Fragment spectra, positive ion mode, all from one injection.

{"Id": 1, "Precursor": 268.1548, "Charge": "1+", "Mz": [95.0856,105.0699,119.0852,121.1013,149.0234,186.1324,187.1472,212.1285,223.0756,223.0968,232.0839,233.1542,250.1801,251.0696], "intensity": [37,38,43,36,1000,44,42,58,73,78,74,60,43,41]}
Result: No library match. Tentative formulas, best first: C14H22NO4+ (score 0.11, explains 48%). tR 3.9 min.

{"Id": 2, "Precursor": 261.0910, "Charge": "1+", "Mz": [91.0541,105.0335,107.0491,109.0399,127.0502,155.0816,205.1019,215.0858,216.1055,219.0806,233.0964,243.0804,244.0896,261.0910], "intensity": [20,66,61,31,96,91,42,218,31,41,75,191,39,1000], "annotation": ["C7H7+","C7H5O+","C7H7O+","","","","C16H13+ (loss of C2O2)","C17H11+ (loss of CH2O2)","","C16H11O+ (loss of C2H2O)","C17H13O+ (loss of CO)","C18H11O+ (loss of H2O)","C18H12O+•","C18H13O2+ precursor"]}
Result: C18H13O2+; most likely C18H12O2 as [M+H]+. No structure assigned. tR 4.0 min.

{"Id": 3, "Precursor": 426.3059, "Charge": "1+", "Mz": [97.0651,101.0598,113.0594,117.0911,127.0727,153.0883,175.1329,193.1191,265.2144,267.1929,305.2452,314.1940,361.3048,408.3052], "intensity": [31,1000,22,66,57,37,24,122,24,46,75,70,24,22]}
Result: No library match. Tentative formulas, best first: C20H44NO8+ (score 0.31, explains 45%). Low-mass fragments fit 117.0911 C6H13O2+. tR 4.0 min.

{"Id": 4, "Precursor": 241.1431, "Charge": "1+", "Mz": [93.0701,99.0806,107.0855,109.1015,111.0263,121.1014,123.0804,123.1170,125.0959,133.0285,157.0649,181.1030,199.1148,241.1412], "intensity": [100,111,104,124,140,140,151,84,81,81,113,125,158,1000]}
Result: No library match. Formula: undetermined. Mass differences fit C5H8O4 to 109.1015. Low-mass fragments fit 123.1170 C9H15+, 121.1014 C9H13+, 109.1015 C8H13+, 107.0855 C8H11+, 99.0806 C6H11O+, 93.0701 C7H9+. tR 3.9 min.

{"Id": 5, "Precursor": 302.1961, "Charge": "1+", "Mz": [95.0855,97.0649,99.0441,101.0595,102.0915,113.0599,121.1012,123.0806,123.1167,167.1067,189.0660,224.8979,257.1292,302.1974], "intensity": [170,426,302,280,1000,239,158,352,274,214,575,146,370,699], "annotation": ["C7H11+","C6H9O+","C5H7O2+","C5H9O2+","C5H12NO+","C6H9O2+","C9H13+","","C9H15+","C10H15O2+","","","","C15H28NO5+ precursor"]}
Result: Best ion formula, uncertain: C15H28NO5+. tR 3.9 min.

{"Id": 6, "Precursor": 255.0257, "Charge": "1+", "Mz": [76.0218,95.0856,97.0649,100.1121,104.0164,109.1015,123.0806,133.0281,149.0294,165.9778,178.0560,179.0639,179.1067,255.0259], "intensity": [343,46,48,32,51,40,35,56,461,31,964,89,44,1000], "annotation": ["C2H6NS+","C7H11+","C6H9O+","","C3H6NOS+","","","C8H5O2+","C8H7NS+•","","C9H10N2S+•","C9H11N2S+ (loss of CO2S)","","C10H11N2O2S2+ precursor"]}
Result: Best ion formula, uncertain: C10H11N2O2S2+. tR 4.0 min.

{"Id": 7, "Precursor": 329.2434, "Charge": "1+", "Mz": [88.0395,97.0647,105.0338,109.1014,123.0803,137.0963,139.0752,145.1011,147.0809,149.1331,195.1382,209.1539,266.1546,284.1859], "intensity": [142,188,180,239,256,152,139,242,141,139,822,336,189,1000], "annotation": ["C3H6NO2+","C6H9O+","C7H5O+","C8H13+","","C9H13O+","C8H11O2+","C11H13+","C10H11O+","C11H17+","C12H19O2+","C13H21O2+","","C15H26NO4+ (loss of C2H7N)"]}
Result: Best ion formula, uncertain: C17H33N2O4+. tR 3.8 min.

{"Id": 8, "Precursor": 329.1975, "Charge": "1+", "Mz": [105.0336,109.1013,123.0805,139.0752,149.1328,151.1483,167.1432,195.1380,209.1534,255.1596,266.1540,284.1862,311.1865,329.1985], "intensity": [70,152,75,103,73,75,90,1000,116,115,78,389,165,127], "annotation": ["C7H5O+","C8H13+","","C8H11O2+","C11H17+","C11H19+","C11H19O+","C12H19O2+","C13H21O2+","C14H23O4+ (loss of C3H6O2)","","","C17H27O5+ (loss of H2O)","C17H29O6+ precursor"]}
Result: Best ion formula, uncertain: C17H29O6+. Another ion of the same compound would help confirm this. tR 3.8 min.

{"Id": 9, "Precursor": 420.2603, "Charge": "1+", "Mz": [84.0445,97.0648,98.0601,99.0441,101.0597,111.0805,123.0805,126.0549,138.0550,144.0658,168.0656,186.0760,204.0867,219.0804], "intensity": [122,165,77,101,56,57,68,380,1000,229,306,284,71,211], "annotation": ["C4H6NO+","C6H9O+","C5H8NO+","C5H7O2+","C5H9O2+","C7H11O+","","C6H8NO2+","C7H8NO2+","C6H10NO3+","C8H10NO3+","C8H12NO4+","C8H14NO5+","C16H11O+"]}
Result: C20H38NO8+; most likely C20H37NO8 as [M+H]+. No structure assigned. tR 4.1 min.
Chance of each structure for C20H37NO8 [M+H]+: CC(=O)N(C(=O)CCCCCCCCCCCO)C1C(O)OC(CO)C(O)C1O (in silico): 0.12; CC(=O)NC1C(OCCCCCCCCCCCC(=O)O)OC(CO)C(O)C1O (in silico): 0.03; something else: 0.85

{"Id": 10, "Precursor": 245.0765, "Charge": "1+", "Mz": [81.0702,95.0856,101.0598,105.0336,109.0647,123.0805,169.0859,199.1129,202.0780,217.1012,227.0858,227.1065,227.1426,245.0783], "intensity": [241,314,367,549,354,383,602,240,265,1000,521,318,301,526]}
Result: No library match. Formula: undetermined. tR 4.0 min.

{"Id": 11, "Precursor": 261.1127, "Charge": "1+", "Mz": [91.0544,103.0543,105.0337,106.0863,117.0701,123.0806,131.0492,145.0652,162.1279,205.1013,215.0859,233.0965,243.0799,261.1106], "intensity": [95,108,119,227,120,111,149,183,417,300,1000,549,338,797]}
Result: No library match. Formula: undetermined. Low-mass fragments fit 117.0701 C9H9+, 106.0863 C4H12NO2+, 103.0543 C8H7+, 91.0544 C7H7+. tR 3.8 min.

{"Id": 12, "Precursor": 310.1797, "Charge": "1+", "Mz": [83.0857,100.1120,101.0346,107.0492,117.0697,122.0601,134.0601,183.1129,228.1020,247.1111,265.1911,275.0695,292.2265,310.1802], "intensity": [28,13,49,35,14,69,20,75,470,19,296,15,12,1000], "annotation": ["C6H11+","","","C7H7O+","","C7H8NO+","C8H8NO+","","C14H14NO2+ (loss of C6H10)","C18H15O+ (loss of C2H9NO)","","","","C20H24NO2+ precursor"]}
Result: Best ion formula, uncertain: C20H24NO2+. This scan alone may not settle the call. tR 4.0 min.

{"Id": 13, "Precursor": 277.1251, "Charge": "1+", "Mz": [79.0545,91.0543,93.0701,97.0106,105.0336,105.0699,107.0856,117.0696,133.0645,137.0424,139.0577,173.0959,231.0807,277.1258], "intensity": [66,75,52,53,1000,483,107,73,73,77,498,47,79,608], "annotation": ["C6H7+","C7H7+","C7H9+","C5H5S+","C7H5O+","C8H9+","C8H11+","C9H9+","C9H9O+","C8H9S+","C8H11S+","C12H13O+","","C16H21O2S+ precursor"]}
Result: C16H21O2S+; most likely C16H20O2S as [M+H]+. No structure assigned. tR 3.9 min.

{"Id": 14, "Precursor": 500.3800, "Charge": "1+", "Mz": [87.0439,97.0648,99.0805,101.0963,115.0755,117.0911,175.1330,233.1752,251.1857,291.2162,309.2283,425.5174,447.3474,483.3523], "intensity": [17,19,31,35,80,1000,400,135,27,27,28,13,21,85], "annotation": ["","","","","C6H11O2+","C6H13O2+","C9H19O3+","C12H25O4+","","","","","","C24H51O9+ (loss of NH3)"]}
Result: [M+NH4]+ of C24H50O9, probably PPG (8), CC(O)COC(C)COC(C)COC(C)COC(C)COC(C)COC(C)COC(C)CO. Likely class: Organooxygen compounds. tR 3.8 min.
Chance of each structure for C24H50O9 [M+NH4]+: PPG (8), CC(O)COC(C)COC(C)COC(C)COC(C)COC(C)COC(C)COC(C)CO: 0.77; OCCCOCCCOCCCOCCCOCCCOCCCOCCCOCCCO: 0.05; CC(O)COC(C)COC(C)COC(C)COCC(C)OCC(C)OCC(C)OCC(C)O: 0.04; something else: 0.14

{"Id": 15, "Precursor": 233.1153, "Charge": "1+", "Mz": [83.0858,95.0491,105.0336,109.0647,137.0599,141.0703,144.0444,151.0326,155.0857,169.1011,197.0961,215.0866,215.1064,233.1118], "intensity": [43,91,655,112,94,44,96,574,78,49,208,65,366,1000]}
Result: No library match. Formula: undetermined. Low-mass fragments fit 169.1011 C13H13+, 83.0858 C6H11+. tR 3.8 min.

{"Id": 16, "Precursor": 295.1504, "Charge": "1+", "Mz": [97.0649,105.0701,109.1012,119.0855,121.1013,123.0417,123.0804,179.0679,195.0994,231.0800,235.1308,237.1099,277.0870,295.1503], "intensity": [199,159,162,184,193,258,388,307,369,193,160,867,224,1000], "annotation": ["C6H9O+","C8H9+","C8H13+","C9H11+","C9H13+","C5H8NaO2+","","C8H12NaO3+","C9H16NaO3+","","C12H20NaO3+ (loss of C2H4O2)","C11H18NaO4+ (loss of C3H6O)","","C14H24NaO5+ precursor"]}
Result: Best ion formula, uncertain: C14H24NaO5+. This scan alone may not settle the call. tR 4.0 min.

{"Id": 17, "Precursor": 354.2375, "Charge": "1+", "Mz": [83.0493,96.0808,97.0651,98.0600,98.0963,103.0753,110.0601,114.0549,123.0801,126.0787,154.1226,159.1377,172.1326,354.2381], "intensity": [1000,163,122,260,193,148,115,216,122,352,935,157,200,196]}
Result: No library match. Tentative formulas, best first: C18H32N3O4+ (score 0.12, explains 93%). Low-mass fragments fit 114.0549 C5H8NO2+, 98.0963 C6H12N+, 97.0651 C6H9O+, 96.0808 C6H10N+, 83.0493 C5H7O+. tR 4.0 min.

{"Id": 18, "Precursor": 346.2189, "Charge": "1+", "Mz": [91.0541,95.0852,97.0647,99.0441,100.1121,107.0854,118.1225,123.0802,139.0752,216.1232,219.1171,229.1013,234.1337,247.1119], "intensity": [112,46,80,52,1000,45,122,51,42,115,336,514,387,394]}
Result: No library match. Formula: undetermined. Low-mass fragments fit 118.1225 C6H16NO+, 100.1121 C6H14N+, 91.0541 C7H7+. tR 3.9 min.

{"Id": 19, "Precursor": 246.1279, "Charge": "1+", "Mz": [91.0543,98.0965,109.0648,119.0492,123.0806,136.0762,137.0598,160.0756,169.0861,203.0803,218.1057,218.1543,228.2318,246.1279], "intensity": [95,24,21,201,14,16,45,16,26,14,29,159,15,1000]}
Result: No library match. Formula: undetermined. Low-mass fragments fit 98.0965 C6H12N+. tR 3.8 min.

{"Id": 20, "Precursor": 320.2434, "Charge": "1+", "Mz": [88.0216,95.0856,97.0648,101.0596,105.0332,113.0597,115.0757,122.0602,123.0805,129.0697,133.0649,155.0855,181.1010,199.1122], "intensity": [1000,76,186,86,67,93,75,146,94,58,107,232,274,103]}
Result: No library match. Formula: undetermined. Low-mass fragments fit 115.0757 C6H11O2+, 95.0856 C7H11+. tR 3.9 min.

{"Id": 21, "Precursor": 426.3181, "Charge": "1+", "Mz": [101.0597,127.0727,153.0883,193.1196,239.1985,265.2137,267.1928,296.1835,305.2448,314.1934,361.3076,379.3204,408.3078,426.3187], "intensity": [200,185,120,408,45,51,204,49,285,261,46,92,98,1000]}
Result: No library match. Tentative formulas, best first: C22H45NNaO5+ (score 0.16, explains 98%). Mass differences fit H2O to 408.3078. tR 4.0 min.

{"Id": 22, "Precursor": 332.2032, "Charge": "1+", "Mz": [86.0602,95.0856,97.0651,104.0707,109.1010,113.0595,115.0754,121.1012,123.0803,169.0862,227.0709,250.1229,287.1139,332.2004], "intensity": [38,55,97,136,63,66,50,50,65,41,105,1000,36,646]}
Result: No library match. Formula: undetermined. Low-mass fragments fit 121.1012 C9H13+, 109.1010 C8H13+, 104.0707 C4H10NO2+, 97.0651 C6H9O+, 95.0856 C7H11+. tR 3.8 min.

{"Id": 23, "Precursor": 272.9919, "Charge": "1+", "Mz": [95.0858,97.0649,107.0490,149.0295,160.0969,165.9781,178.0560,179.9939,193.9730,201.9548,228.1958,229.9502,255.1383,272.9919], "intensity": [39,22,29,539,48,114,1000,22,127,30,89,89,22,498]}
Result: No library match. Tentative formulas, best first: C10H10ClN2OS2+ (score 0.87, explains 78%). If right, neutral C10H9ClN2OS2, [M+H]+. Under C10H10ClN2OS2+: peaks explained: 229.9502 C8H5ClNOS2+, 165.9781 C7H4NS2+. tR 4.0 min.

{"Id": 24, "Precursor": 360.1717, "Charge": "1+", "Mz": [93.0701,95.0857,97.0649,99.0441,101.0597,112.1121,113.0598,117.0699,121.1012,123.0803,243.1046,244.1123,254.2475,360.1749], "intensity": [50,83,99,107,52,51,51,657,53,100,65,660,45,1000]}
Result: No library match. Tentative formulas, best first: C20H27NO3P+ (score 0.36, explains 96%); C22H22N3O2+ (score 0.10, explains 96%). Low-mass fragments fit 121.1012 C9H13+, 117.0699 C9H9+, 113.0598 C6H9O2+, 112.1121 C7H14N+, 97.0649 C6H9O+, 95.0857 C7H11+, 93.0701 C7H9+. tR 4.1 min.

{"Id": 25, "Precursor": 346.2588, "Charge": "1+", "Mz": [91.0544,97.0648,99.0439,100.1121,101.0597,111.0803,118.1227,123.0803,216.1238,219.1171,229.1015,234.1337,247.1120,346.2589], "intensity": [58,47,26,672,30,31,71,36,79,157,249,217,195,1000], "annotation": ["C7H7+","C6H9O+","","C6H14N+","C5H9O2+","C7H11O+","C6H16NO+","","C10H18NO4+","","","C10H20NO5+","","C18H36NO5+ precursor"]}
Result: Best ion formula, uncertain: C18H36NO5+. tR 3.9 min.

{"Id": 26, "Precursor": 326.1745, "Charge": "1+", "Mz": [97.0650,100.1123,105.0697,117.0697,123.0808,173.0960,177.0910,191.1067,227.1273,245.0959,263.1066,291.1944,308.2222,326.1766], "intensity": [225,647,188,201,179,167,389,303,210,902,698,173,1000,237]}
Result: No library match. Formula: undetermined. Low-mass fragments fit 117.0697 C9H9+, 105.0697 C8H9+, 100.1123 C6H14N+, 97.0650 C6H9O+. tR 3.9 min.

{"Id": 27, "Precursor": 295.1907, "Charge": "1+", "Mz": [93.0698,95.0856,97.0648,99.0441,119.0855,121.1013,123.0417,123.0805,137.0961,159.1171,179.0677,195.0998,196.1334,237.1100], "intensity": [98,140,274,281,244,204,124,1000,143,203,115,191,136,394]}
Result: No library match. Formula: undetermined. Low-mass fragments fit 159.1171 C12H15+, 121.1013 C9H13+, 119.0855 C9H11+, 95.0856 C7H11+, 93.0698 C7H9+. tR 3.9 min.

{"Id": 28, "Precursor": 369.1630, "Charge": "1+", "Mz": [91.0543,119.0493,123.0807,137.0598,150.0250,151.0327,163.0326,232.1031,233.1110,243.0949,251.0635,269.0740,351.1529,369.1630], "intensity": [81,536,19,186,39,129,16,15,731,62,23,54,1000,312], "annotation": ["C7H7+","C8H7O+","","C8H9O2+","","C7H7N2S+","","","C13H17N2S+","C14H15N2S+","","C15H13N2OS+","C21H23N2OS+ (loss of H2O)","C21H25N2O2S+ precursor"]}
Result: C21H25N2O2S+; most likely C21H24N2O2S as [M+H]+. No structure assigned. tR 3.8 min.

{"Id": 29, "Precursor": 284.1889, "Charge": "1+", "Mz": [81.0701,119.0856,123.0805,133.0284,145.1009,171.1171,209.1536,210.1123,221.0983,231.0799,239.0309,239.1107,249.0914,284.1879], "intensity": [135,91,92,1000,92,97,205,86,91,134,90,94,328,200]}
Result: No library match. Formula: undetermined. Low-mass fragments fit 119.0856 C9H11+, 81.0701 C6H9+. tR 3.9 min.

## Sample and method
Organism or sample type: Marinobacter
Mass spectrometer: Q Exactive
Study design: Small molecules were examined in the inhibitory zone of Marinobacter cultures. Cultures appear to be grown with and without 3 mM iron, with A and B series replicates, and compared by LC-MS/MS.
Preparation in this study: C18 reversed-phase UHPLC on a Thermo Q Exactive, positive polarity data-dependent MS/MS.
Treatment: iron 3 mM
Study: Bacterial inhibitory zone exp 20190118
Tags: bacteria
